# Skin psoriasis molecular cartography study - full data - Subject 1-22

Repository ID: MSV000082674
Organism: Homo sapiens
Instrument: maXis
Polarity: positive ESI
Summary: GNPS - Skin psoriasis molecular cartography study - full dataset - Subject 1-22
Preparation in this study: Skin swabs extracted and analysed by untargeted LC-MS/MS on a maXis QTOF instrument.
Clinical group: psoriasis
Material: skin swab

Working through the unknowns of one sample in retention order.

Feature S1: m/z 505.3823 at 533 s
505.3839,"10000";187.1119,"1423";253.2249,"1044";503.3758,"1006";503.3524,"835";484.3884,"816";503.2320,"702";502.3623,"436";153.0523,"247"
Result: Tentative composition C29H54NaO5+. This ion alone may not settle the call.

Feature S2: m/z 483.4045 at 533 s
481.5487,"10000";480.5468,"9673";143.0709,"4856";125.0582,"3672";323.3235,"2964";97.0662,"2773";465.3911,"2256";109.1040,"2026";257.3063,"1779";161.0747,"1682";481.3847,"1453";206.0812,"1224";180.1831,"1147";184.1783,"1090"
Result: Tentative composition C29H55O5+. Much of the strong signal is not assigned to this ion.

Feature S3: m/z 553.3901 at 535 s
553.3891,"10000" <C33H54NaO5+ precursor>;313.1804,"3105";314.1832,"808";551.4005,"261";551.6328,"260";550.6346,"218";215.0165,"172";328.1469,"163";209.1192,"158" <C12H17O3+>;315.1747,"158";537.4450,"154";97.1032,"137";262.2475,"121";91.0517,"120"
Result: Tentatively vitamin e succinate, Cc1c(C)c2c(c(C)c1OC(=O)CCC(=O)O)CCC(C)(CCCC(C)CCCC(C)CCCC(C)C)O2 or a related isomer (C33H54O5, [M+Na]+). This scan alone may not settle the call.
Chance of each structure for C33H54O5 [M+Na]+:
vitamin e succinate, Cc1c(C)c2c(c(C)c1OC(=O)CCC(=O)O)CCC(C)(CCCC(C)CCCC(C)CCCC(C)C)O2 (53%)
other (47%)

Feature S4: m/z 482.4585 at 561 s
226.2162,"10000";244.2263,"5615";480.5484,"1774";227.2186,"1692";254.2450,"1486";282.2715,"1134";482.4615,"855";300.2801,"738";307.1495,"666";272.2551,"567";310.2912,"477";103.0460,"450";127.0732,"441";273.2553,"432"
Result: Tentative formulas, best first: C30H60NO3+ 0.29. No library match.

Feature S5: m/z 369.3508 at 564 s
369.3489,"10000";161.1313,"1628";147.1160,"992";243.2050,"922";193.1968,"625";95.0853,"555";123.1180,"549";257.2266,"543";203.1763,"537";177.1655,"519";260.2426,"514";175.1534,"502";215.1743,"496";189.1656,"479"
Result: Fragments with one fitting formula: 123.1180 C9H15+, 95.0853 C7H11+. No confident formula. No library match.

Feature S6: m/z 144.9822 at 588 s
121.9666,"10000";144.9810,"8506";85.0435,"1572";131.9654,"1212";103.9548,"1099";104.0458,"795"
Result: Likely inorganic or metal-containing ion.
